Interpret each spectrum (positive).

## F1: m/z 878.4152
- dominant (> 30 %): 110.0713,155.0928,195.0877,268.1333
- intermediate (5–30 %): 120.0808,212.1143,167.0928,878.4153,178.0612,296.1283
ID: By mass alone: 155.0928 C6H11N4O+, 120.0808 C8H10N+, 110.0713 C5H8N3+. Often a marker: 120.0808 (phenylalanine immonium), 110.0713 (histidine immonium); isomers are possible. Retention time: 5.8 min.

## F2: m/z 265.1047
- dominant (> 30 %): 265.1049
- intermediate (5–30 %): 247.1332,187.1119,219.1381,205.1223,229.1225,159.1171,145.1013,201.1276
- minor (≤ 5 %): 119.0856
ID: C12H18NaO5+; most likely C12H18O5 as [M+Na]+. No structure assigned. Retention time: 5.9 min.

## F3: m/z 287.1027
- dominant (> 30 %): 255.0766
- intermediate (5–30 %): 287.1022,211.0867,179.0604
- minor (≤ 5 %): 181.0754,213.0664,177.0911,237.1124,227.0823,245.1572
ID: C15H15N2O4+; most likely C15H14N2O4 as [M+H]+. No structure assigned. Class: Harmala alkaloids. Retention time: 6.4 min.
Candidates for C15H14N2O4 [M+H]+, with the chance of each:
COC(OC)c1nc(C(=O)O)cc2c1[nH]c1ccccc12 (in silico), p=19%
none of these, p=81%

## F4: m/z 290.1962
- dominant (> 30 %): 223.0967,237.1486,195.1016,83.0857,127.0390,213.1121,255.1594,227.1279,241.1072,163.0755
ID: C14H28NO5+; most likely C14H24O5 as [M+NH4]+. No structure assigned. This scan alone may not settle the call. Retention time: 6.6 min.

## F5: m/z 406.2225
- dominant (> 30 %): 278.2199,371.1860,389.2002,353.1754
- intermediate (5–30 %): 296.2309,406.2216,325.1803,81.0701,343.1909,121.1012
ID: C22H32NO6+; most likely C22H28O6 as [M+NH4]+. No structure assigned. Retention time: 7.6 min.

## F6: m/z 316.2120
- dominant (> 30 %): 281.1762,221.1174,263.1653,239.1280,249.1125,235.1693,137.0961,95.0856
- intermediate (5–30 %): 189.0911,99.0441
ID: C16H30NO5+; most likely C16H26O5 as [M+NH4]+. No structure assigned. Retention time: 7.7 min.
Candidates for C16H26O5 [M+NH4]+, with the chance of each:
Artemether, COC1OC2OC3(C)CCC4C(C)CCC(C1C)C24OO3, p=44%
CC1CCC2C(C)C(O)OC3OC4(C)CCC1C32COO4, p=13%
CC1CCC2C(C)C(C)(O)OC3OC4(C)CCC1C32OO4, p=7%
CC1CCC2C(C)C(O)OC3OC4(C)CCCC1C32OO4, p=6%
CC1C(CCO)OC2OC3(C)CCC4CCCC1C42OO3, p=6%
none of these, p=24%

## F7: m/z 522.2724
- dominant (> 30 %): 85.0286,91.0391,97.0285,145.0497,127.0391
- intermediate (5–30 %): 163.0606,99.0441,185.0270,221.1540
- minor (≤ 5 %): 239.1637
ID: C24H44NO9S+; most likely C24H40O9S as [M+NH4]+. No structure assigned. Retention time: 7.8 min.

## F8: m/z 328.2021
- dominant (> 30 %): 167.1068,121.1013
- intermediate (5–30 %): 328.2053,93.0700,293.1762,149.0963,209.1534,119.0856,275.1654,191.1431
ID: Tentative composition C19H26N3O2+. Another ion of the same compound would help confirm this. Retention time: 8.0 min.

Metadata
Source given for the study: environmental samples
Acquired on: Q Exactive
Study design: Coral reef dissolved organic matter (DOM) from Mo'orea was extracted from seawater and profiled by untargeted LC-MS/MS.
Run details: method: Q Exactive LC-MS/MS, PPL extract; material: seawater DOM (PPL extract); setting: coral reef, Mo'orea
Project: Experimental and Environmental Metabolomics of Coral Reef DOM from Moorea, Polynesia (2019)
